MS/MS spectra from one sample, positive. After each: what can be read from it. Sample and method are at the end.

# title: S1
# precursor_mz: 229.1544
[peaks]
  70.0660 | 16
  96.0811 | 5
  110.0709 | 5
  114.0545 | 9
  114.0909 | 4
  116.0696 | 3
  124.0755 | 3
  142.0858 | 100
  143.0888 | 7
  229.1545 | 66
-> [M]+ of C11H21N2O3; best candidate, uncertain: Tmap, CC(C(=O)N1CCCC1C(=O)[O-])[N+](C)(C)C. RT = 0.3 min.
Fragment ions: m/z 70.0660 C4H8N+; m/z 96.0811 C6H10N+; m/z 114.0545 C5H8NO2+; m/z 142.0858 C7H12NO2+ (C4H9NO lost); m/z 229.1545 precursor
Chance of each structure: Tmap, CC(C(=O)N1CCCC1C(=O)[O-])[N+](C)(C)C as [M]+: 0.68; C[N+](C)(C)CCC(=O)N1CCCC1C(=O)O as [M]+ (in silico): 0.03; something else: 0.29

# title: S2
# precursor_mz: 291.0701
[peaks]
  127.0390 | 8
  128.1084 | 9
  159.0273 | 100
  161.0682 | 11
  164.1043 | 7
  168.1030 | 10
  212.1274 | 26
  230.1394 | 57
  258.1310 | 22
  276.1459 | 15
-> Likely Inosine, O=c1nc[nH]c2c1ncn2C1OC(CO)C(O)C1O (C10H12N4O5, [M+Na]+). Some main peaks are unassigned, so the spectrum may be mixed. RT = 0.4 min

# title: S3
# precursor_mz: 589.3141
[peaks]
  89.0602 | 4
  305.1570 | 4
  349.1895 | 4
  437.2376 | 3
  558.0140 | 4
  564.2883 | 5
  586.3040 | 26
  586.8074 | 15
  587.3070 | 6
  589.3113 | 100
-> Unassigned. RT = 4.3 min

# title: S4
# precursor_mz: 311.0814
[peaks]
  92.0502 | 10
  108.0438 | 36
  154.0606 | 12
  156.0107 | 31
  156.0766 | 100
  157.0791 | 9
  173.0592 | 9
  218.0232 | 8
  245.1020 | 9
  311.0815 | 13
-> Likely Sulfadimethoxine, COc1cc(NS(=O)(=O)c2ccc(N)cc2)nc(OC)n1 (C12H14N4O4S, [M+H]+). Class: Benzene and substituted derivatives. RT = 4.4 min.
Fragment ions: m/z 92.0502 C6H6N+; m/z 108.0438 C6H6NO+; m/z 154.0606 C6H8N3O2+; m/z 156.0107 C6H6NO2S+; m/z 156.0766 C6H10N3O2+; m/z 218.0232 C6H8N3O4S+ (C6H7N lost); m/z 245.1020 C12H13N4O2+ (H2O2S lost); m/z 311.0815 precursor
Chance of each structure for C12H14N4O4S [M+H]+: Sulfadimethoxine, COc1cc(NS(=O)(=O)c2ccc(N)cc2)nc(OC)n1: 0.79; sulphamoprine, COc1cc(OC)nc(NS(=O)(=O)c2ccc(N)cc2)n1: 0.09; Sulfadoxine, COc1ncnc(NS(=O)(=O)c2ccc(N)cc2)c1OC: 0.05; something else: 0.07

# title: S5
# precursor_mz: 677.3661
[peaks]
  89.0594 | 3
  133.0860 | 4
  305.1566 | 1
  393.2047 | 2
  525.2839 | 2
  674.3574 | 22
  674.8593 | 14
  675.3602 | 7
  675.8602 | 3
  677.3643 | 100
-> Composition C36H49N6O7+; not identified further. This scan alone may not settle the call. RT = 4.4 min

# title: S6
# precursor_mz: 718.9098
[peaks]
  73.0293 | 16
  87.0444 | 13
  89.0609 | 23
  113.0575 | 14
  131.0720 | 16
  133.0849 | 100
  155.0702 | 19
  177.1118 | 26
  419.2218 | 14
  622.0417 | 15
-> No annotation. RT = 4.5 min

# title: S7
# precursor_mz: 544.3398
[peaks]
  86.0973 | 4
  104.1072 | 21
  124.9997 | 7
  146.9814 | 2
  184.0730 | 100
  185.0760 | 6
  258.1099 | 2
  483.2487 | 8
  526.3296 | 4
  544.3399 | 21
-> Probably LPC 20:4, C28H50NO7P, as [M+H]+. RT = 6.8 min.
Fragment ions: m/z 104.1072 C5H14NO+; m/z 124.9997 C2H6O4P+; m/z 184.0730 C5H15NO4P+; m/z 526.3296 C28H49NO6P+ (H2O lost); m/z 544.3399 precursor

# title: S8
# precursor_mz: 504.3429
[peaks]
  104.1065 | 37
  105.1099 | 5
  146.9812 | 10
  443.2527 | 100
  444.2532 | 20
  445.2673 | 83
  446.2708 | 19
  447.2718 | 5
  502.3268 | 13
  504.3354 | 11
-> Composition C24H52NNaO6P+; not identified further. RT = 7.2 min

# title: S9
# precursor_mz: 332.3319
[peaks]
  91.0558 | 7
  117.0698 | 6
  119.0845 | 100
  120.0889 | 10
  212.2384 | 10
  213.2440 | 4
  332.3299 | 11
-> [M]+ of C23H42N; probably dodecyl-[(4-ethylphenyl)methyl]-dimethylazanium, CCCCCCCCCCCC[N+](C)(C)Cc1ccc(CC)cc1 or a near isomer. Class: Benzene and substituted derivatives. RT = 7.5 min.
Fragment ions: m/z 117.0698 C9H9+; m/z 119.0845 C9H11+; m/z 212.2384 C14H30N+; m/z 332.3299 precursor
Chance of each structure for C23H42N [M]+: dodecyl-[(4-ethylphenyl)methyl]-dimethylazanium, CCCCCCCCCCCC[N+](C)(C)Cc1ccc(CC)cc1: 0.72; something else: 0.28

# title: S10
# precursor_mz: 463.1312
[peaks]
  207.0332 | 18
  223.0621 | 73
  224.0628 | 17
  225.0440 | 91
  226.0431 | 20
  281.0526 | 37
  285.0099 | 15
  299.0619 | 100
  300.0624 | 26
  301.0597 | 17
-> Unassigned. RT = 8.3 min

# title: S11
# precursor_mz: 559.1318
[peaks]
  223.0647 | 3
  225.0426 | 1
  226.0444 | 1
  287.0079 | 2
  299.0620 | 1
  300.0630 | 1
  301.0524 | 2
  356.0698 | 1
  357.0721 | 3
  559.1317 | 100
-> Likely siloxane background ion. This scan alone may not settle the call. RT = 9.0 min

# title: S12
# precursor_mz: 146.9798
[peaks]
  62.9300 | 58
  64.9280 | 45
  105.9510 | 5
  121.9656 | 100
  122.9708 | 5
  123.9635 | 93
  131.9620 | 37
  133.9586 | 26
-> Likely inorganic or metal-containing ion. RT = 9.2 min

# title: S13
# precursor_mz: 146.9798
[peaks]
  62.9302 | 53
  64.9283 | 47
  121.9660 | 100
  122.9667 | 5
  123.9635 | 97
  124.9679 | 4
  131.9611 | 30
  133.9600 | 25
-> Likely inorganic or metal-containing ion. RT = 9.7 min

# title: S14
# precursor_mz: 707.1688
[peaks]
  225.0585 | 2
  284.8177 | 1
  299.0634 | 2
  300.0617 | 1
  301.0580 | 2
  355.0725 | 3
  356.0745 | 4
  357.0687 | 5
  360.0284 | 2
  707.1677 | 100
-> Likely siloxane background ion. This scan alone may not settle the call. RT = 10.0 min

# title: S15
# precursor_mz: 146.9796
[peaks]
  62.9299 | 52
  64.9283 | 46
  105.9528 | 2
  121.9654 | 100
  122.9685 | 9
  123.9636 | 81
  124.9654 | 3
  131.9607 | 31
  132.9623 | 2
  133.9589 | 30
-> Likely inorganic or metal-containing ion. RT = 10.2 min

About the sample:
Source given for the study: food metagenome
Instrument: maXis
This injection: method: C18 reverse phase UHPLC, ESI positive, Bruker maXis impact HD; material: Ham_and_cheese_on_English_muffin; extract: ethanol-water (19:1); setting: solid material, frozen
Title: GFOP - Food - Beverage - Data set 1
Accession: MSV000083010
